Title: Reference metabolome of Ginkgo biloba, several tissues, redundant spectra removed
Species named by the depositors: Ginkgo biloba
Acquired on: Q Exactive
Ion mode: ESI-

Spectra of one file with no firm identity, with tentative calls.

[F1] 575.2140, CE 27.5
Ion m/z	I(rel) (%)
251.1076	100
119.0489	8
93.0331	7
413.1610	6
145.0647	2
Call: Ion formula probably C29H35O12-. Estimated probability 0.63.
Chance of each structure for C29H36O12 [M-H]-: 0.29 C=CC(C=Cc1ccc(OC2OC(CO)C(O)C(O)C2O)cc1)c1ccc(OC2OC(CO)C(O)C(O)C2O)cc1 | 0.71 something else
Annotated peaks: 251.1076: C17H15O2- | 413.1610: C23H25O7-

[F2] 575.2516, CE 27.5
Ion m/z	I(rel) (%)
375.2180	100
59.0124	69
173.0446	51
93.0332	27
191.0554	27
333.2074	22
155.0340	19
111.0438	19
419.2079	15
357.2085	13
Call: Ion formula probably C31H35N4O7-. Estimated probability 0.57.
Annotated peaks: 93.0332: C4H3N3-• | 111.0438: C4H5N3O-• | 155.0340: C5H5N3O3-• | 173.0446: C5H7N3O4-• | 333.2074: C20H29O4- | 419.2079: C23H31O7-

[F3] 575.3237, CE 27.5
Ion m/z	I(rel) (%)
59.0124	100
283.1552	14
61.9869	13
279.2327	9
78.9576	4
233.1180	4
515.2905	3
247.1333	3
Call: Candidate ion formulas, none certain: C33H43N4O5- 0.13.

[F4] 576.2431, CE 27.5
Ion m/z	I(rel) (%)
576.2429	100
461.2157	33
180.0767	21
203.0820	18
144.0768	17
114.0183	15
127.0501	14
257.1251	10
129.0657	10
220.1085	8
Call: Unassigned.

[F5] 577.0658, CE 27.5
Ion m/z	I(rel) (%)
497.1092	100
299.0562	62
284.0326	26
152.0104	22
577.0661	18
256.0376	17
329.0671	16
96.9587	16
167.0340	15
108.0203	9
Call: Neutral losses: SO3 to 497.1092. Small ions: 108.0203 C4H2N3O-.

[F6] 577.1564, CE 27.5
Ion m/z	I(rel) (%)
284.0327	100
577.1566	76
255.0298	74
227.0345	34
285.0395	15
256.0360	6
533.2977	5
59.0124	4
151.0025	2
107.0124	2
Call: [M-H]- of C27H30O14; a weak lead is CC1OC(OC2C(Oc3c(-c4ccc(O)cc4)oc4cc(O)cc(O)c4c3=O)OC(C)C(O)C2O)C(O)C(O)C1O or something close to it. Estimated probability 0.52.
Chance of each structure for C27H30O14 [M-H]-: 0.18 CC1OC(OC2C(Oc3c(-c4ccc(O)cc4)oc4cc(O)cc(O)c4c3=O)OC(C)C(O)C2O)C(O)C(O)C1O | 0.82 something else
Annotated peaks: 227.0345: C13H7O4- | 284.0327: C15H8O6-• | 577.1566: precursor

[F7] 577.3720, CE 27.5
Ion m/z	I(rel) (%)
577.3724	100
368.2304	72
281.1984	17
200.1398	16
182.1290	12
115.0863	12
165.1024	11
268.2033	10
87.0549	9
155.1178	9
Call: Unassigned.

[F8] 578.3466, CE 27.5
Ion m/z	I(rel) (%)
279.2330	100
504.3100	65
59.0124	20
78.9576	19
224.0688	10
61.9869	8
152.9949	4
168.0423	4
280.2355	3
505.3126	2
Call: A weak lead: LPC 18:2, C26H50NO7P, [M+CH3COO]-. Estimated probability 0.50.
Annotated peaks: 224.0688: C7H15NO5P- | 279.2330: C18H31O2- | 504.3100: C25H47NO7P- (loss of C3H6O2)

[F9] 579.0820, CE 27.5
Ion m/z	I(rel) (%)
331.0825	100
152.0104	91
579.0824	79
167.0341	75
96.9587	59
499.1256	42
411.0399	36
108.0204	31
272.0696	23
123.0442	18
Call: Neutral losses: SO3 to 499.1256. Small ions: 108.0204 C4H2N3O-.

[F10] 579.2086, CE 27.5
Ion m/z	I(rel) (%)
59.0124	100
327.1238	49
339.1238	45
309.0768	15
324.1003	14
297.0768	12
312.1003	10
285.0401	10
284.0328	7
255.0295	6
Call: The ion is C28H35O13-. Class: 2-arylbenzofuran flavonoids. Estimated probability 0.99.
Annotated peaks: 285.0401: C15H9O6- | 297.0768: C17H13O5- | 309.0768: C18H13O5- | 312.1003: C18H16O5-• | 324.1003: C19H16O5-• | 327.1238: C19H19O5- | 339.1238: C20H19O5-

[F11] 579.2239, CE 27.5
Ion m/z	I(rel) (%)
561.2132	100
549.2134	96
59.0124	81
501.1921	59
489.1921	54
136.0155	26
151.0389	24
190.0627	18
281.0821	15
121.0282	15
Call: Ion formula probably C32H35O10-. Estimated probability 0.82.
Chance of each structure for C32H36O10 [M-H]-: 0.14 Chloramultiol E, CC(=O)OCC1C2CC2C2(C)C1CC1=C(CO)C(=O)OC13C1=C4C(O)(CC32)C2CC2C4(C)C(O)C2(O)OC(=O)C(C)=C12 | 0.86 something else
Annotated peaks: 281.0821: C17H13O4- | 489.1921: C29H29O7- (loss of C3H6O3) | 501.1921: C30H29O7- (loss of C2H6O3) | 549.2134: C31H33O9- (loss of CH2O) | 561.2132: C32H33O9- (loss of H2O)

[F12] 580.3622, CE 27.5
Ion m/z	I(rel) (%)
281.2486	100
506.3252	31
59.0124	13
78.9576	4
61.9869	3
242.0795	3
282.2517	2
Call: A weak lead: LPC 18:1, C26H52NO7P, [M+CH3COO]-. Estimated probability 0.58.
Annotated peaks: 281.2486: C18H33O2- | 506.3252: C25H49NO7P- (loss of C3H6O2)

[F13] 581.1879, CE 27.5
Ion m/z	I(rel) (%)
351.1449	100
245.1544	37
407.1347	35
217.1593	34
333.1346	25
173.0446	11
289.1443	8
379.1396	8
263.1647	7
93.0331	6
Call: C27H33O14-; most likely C27H34O14 as [M-H]-. No structure assigned. Estimated probability 0.72.
Annotated peaks: 217.1593: C15H21O- | 245.1544: C16H21O2- | 263.1647: C16H23O3- | 289.1443: C17H21O4- | 333.1346: C18H21O6- | 351.1449: C18H23O7- | 379.1396: C19H23O8- | 407.1347: C20H23O9-

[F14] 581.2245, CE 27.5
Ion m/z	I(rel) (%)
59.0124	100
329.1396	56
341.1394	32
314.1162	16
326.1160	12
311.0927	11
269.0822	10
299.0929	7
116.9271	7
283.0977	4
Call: Ion formula probably C28H37O13-. Estimated probability 0.83.
Annotated peaks: 269.0822: C16H13O4- | 283.0977: C17H15O4- | 299.0929: C17H15O5- | 311.0927: C18H15O5- | 314.1162: C18H18O5-• | 326.1160: C19H18O5-• | 329.1396: C19H21O5- | 341.1394: C20H21O5-

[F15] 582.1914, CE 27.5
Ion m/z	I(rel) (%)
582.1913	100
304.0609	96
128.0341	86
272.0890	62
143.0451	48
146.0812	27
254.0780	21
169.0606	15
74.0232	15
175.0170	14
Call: C21H36N5O10S2-; most likely C21H37N5O10S2 as [M-H]-. No structure assigned. Estimated probability 0.76.
Annotated peaks: 169.0606: C5H7N5O2-• | 254.0780: C10H12N3O5- | 272.0890: C10H14N3O6- | 582.1913: precursor

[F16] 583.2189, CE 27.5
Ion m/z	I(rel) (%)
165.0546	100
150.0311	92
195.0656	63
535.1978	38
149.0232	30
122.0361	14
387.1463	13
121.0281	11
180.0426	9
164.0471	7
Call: Small ions: 150.0311 C6H4N3O2-, 122.0361 C5H4N3O-.

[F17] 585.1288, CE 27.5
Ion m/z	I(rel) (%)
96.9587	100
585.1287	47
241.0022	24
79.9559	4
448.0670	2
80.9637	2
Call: Ion formula probably C25H29O14S-.

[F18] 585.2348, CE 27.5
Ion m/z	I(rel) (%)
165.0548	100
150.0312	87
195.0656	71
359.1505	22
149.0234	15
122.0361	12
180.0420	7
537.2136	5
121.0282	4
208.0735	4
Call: Small ions: 150.0312 C6H4N3O2-, 122.0361 C5H4N3O-. Candidate ion formulas, none certain: C32H33N4O7- 0.08.

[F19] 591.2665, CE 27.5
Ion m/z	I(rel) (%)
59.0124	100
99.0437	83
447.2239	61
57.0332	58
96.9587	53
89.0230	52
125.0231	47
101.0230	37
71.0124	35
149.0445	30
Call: Candidate ion formulas, none certain: C28H39N4O10- 0.08.

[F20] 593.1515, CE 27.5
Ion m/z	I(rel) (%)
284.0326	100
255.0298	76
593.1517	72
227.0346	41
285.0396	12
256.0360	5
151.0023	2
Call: [M-H]- of C27H30O15; a weak lead is kaempferol-3-O-rutinoside, CC1OC(OCC2OC(Oc3c(-c4ccc(O)cc4)oc4cc(O)cc(O)c4c3=O)C(O)C(O)C2O)C(O)C(O)C1O or something close to it. Estimated probability 0.66.
Chance of each structure for C27H30O15 [M-H]-: 0.66 kaempferol-3-O-rutinoside, CC1OC(OCC2OC(Oc3c(-c4ccc(O)cc4)oc4cc(O)cc(O)c4c3=O)C(O)C(O)C2O)C(O)C(O)C1O | 0.03 Kaempferol-3-O-glucoside-3''-rhamnoside, CC1OC(OC2C(O)C(CO)OC(Oc3c(-c4ccc(O)cc4)oc4cc(O)cc(O)c4c3=O)C2O)C(O)C(O)C1O | 0.03 Kaempferol-7-O-neohesperidoside, CC1OC(OC2C(Oc3c(-c4ccc(O)cc4)oc4cc(O)cc(O)c4c3=O)OC(CO)C(O)C2O)C(O)C(O)C1O | 0.28 something else
Annotated peaks: 227.0346: C13H7O4- | 284.0326: C15H8O6-• | 593.1517: precursor

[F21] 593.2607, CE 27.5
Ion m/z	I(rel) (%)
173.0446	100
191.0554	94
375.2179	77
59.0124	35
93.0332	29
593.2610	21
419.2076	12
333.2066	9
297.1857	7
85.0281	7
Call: C30H41O12-; most likely C30H42O12 as [M-H]-. No structure assigned. Estimated probability 0.98.
Annotated peaks: 191.0554: C7H11O6- | 297.1857: C20H25O2- | 333.2066: C20H29O4- | 375.2179: C22H31O5- | 419.2076: C23H31O7- | 593.2610: precursor

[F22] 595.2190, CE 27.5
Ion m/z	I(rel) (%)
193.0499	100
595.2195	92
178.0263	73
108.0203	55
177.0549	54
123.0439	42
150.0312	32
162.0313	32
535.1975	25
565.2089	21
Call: Neutral losses: CH2O to 565.2089, C2H4O2 to 535.1975. Small ions: 150.0312 C6H4N3O2-, 108.0203 C4H2N3O-.

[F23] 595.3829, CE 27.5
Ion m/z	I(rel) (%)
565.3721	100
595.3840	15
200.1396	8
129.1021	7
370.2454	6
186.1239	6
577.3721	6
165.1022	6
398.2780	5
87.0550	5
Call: Ion formula probably C29H51N6O7-. Estimated probability 0.89.
Annotated peaks: 370.2454: C17H32N5O4- | 398.2780: C19H36N5O4- | 565.3721: C28H49N6O6- (loss of CH2O) | 577.3721: C29H49N6O6- (loss of H2O) | 595.3840: precursor

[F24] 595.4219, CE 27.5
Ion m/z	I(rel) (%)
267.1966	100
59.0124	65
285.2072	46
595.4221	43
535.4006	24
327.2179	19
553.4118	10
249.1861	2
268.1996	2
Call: Ion formula probably C34H59O8-. Estimated probability 0.76.
Annotated peaks: 267.1966: C16H27O3- | 285.2072: C16H29O4- | 327.2179: C18H31O5- | 535.4006: C32H55O6- (loss of C2H4O2) | 553.4118: C32H57O7- (loss of C2H2O) | 595.4221: precursor

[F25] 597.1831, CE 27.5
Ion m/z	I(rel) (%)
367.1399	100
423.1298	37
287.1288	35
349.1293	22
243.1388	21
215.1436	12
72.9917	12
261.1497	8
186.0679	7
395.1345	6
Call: Ion formula probably C27H33O15-. Estimated probability 0.82.
Annotated peaks: 215.1436: C15H19O- | 243.1388: C16H19O2- | 261.1497: C16H21O3- | 287.1288: C17H19O4- | 349.1293: C18H21O7- | 367.1399: C18H23O8- | 395.1345: C19H23O9- | 423.1298: C20H23O10-

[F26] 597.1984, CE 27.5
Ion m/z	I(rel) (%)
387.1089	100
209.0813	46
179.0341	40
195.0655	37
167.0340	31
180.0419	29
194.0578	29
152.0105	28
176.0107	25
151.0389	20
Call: Unassigned.

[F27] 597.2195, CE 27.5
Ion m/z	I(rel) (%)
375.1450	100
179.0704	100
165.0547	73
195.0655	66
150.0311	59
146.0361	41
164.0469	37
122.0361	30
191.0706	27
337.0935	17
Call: Small ions: 150.0311 C6H4N3O2-, 122.0361 C5H4N3O-.

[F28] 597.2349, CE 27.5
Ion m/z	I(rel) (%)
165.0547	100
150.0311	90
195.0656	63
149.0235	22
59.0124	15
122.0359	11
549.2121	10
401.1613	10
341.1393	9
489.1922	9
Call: Small ions: 150.0311 C6H4N3O2-, 122.0359 C5H4N3O-. Candidate ion formulas, none certain: C33H33N4O7- 0.10.

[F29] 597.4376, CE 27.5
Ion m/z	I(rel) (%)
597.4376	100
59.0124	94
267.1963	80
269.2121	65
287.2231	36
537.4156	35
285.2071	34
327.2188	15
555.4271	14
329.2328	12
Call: Ion formula probably C34H61O8-. Estimated probability 0.79.
Annotated peaks: 267.1963: C16H27O3- | 269.2121: C16H29O3- | 285.2071: C16H29O4- | 287.2231: C16H31O4- | 327.2188: C18H31O5- | 329.2328: C18H33O5- | 537.4156: C32H57O6- (loss of C2H4O2) | 555.4271: C32H59O7- (loss of C2H2O) | 597.4376: precursor

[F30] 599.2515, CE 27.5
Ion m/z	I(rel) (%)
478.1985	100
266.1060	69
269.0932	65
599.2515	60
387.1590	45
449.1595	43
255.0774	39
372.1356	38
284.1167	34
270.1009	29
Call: Candidate ion formulas, none certain: C33H35N4O7- 0.09.

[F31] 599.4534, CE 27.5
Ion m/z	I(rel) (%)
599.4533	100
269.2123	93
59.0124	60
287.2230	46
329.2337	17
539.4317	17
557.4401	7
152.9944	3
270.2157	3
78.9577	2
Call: Ion formula probably C34H63O8-. Estimated probability 0.64.
Annotated peaks: 269.2123: C16H29O3- | 287.2230: C16H31O4- | 329.2337: C18H33O5- | 539.4317: C32H59O6- (loss of C2H4O2) | 599.4533: precursor

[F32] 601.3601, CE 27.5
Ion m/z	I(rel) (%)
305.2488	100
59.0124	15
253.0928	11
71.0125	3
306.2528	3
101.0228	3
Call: Ion formula probably C31H53O11-. Estimated probability 0.84.
Annotated peaks: 253.0928: C9H17O8- | 305.2488: C20H33O2-

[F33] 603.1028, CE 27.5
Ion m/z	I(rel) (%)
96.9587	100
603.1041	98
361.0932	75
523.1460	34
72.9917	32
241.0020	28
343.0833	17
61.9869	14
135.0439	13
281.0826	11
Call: Ion formula probably C24H27O16S-. Estimated probability 0.75.
Annotated peaks: 241.0020: C6H9O8S- | 281.0826: C17H13O4- | 343.0833: C18H15O7- | 361.0932: C18H17O8- | 523.1460: C24H27O13- (loss of SO3) | 603.1041: precursor

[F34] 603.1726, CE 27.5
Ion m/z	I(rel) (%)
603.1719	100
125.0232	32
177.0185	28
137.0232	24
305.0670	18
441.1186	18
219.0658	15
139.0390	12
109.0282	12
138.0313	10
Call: Small ions: 138.0313 C5H4N3O2-.
